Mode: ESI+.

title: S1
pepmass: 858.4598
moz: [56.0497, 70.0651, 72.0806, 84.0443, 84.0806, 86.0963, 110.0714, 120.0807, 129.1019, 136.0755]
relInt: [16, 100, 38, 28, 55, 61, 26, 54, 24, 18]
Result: By mass alone: 86.0963 C5H12N+, 84.0806 C5H10N+, 84.0443 C4H6NO+, 72.0806 C4H10N+, 70.0651 C4H8N+, 56.0497 C3H6N+. No formula scored well. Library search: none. It comes off at 313 s.

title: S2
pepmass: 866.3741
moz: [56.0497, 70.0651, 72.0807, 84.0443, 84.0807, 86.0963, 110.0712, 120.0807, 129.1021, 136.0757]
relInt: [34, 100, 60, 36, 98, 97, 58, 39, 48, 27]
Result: By mass alone: 110.0712 C5H8N3+, 86.0963 C5H12N+, 84.0807 C5H10N+, 84.0443 C4H6NO+, 72.0807 C4H10N+, 70.0651 C4H8N+, 56.0497 C3H6N+. No formula scored well. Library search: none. It comes off at 313 s.

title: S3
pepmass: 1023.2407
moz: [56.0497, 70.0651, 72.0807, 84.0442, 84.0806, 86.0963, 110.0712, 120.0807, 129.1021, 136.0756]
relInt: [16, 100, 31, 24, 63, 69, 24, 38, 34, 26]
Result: By mass alone: 110.0712 C5H8N3+, 86.0963 C5H12N+, 84.0806 C5H10N+, 84.0442 C4H6NO+, 72.0807 C4H10N+, 70.0651 C4H8N+, 56.0497 C3H6N+. No formula scored well. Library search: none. It comes off at 313 s.

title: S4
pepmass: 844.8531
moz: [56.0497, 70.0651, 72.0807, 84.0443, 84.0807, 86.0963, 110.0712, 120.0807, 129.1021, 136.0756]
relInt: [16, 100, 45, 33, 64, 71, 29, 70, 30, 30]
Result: By mass alone: 110.0712 C5H8N3+, 86.0963 C5H12N+, 84.0807 C5H10N+, 84.0443 C4H6NO+, 72.0807 C4H10N+, 70.0651 C4H8N+, 56.0497 C3H6N+. No formula scored well. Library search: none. It comes off at 313 s.

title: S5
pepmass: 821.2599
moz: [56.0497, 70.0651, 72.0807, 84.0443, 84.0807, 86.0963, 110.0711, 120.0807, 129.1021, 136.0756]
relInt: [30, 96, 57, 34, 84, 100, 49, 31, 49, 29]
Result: By mass alone: 110.0711 C5H8N3+, 86.0963 C5H12N+, 84.0807 C5H10N+, 84.0443 C4H6NO+, 72.0807 C4H10N+, 70.0651 C4H8N+, 56.0497 C3H6N+. No formula scored well. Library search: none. It comes off at 312 s.

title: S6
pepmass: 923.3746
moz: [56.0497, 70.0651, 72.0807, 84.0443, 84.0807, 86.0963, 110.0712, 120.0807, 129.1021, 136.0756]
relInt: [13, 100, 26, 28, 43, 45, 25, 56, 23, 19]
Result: By mass alone: 110.0712 C5H8N3+, 86.0963 C5H12N+, 84.0807 C5H10N+, 84.0443 C4H6NO+, 72.0807 C4H10N+, 70.0651 C4H8N+, 56.0497 C3H6N+. No formula scored well. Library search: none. It comes off at 314 s.

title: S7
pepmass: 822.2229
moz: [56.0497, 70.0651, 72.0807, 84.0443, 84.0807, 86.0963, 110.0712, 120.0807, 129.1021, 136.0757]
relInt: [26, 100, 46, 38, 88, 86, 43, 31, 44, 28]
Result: By mass alone: 110.0712 C5H8N3+, 86.0963 C5H12N+, 84.0807 C5H10N+, 84.0443 C4H6NO+, 72.0807 C4H10N+, 70.0651 C4H8N+, 56.0497 C3H6N+. No formula scored well. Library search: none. It comes off at 312 s.

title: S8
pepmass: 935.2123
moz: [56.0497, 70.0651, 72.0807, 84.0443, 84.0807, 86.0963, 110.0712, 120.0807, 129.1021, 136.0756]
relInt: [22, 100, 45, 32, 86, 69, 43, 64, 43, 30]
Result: By mass alone: 110.0712 C5H8N3+, 86.0963 C5H12N+, 84.0807 C5H10N+, 84.0443 C4H6NO+, 72.0807 C4H10N+, 70.0651 C4H8N+, 56.0497 C3H6N+. No formula scored well. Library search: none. It comes off at 312 s.

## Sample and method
Species: Mus musculus
Acquired on: Q Exactive
Extract: 70% methanol
Material: liver
Title: BAAT knockout mouse metabolome
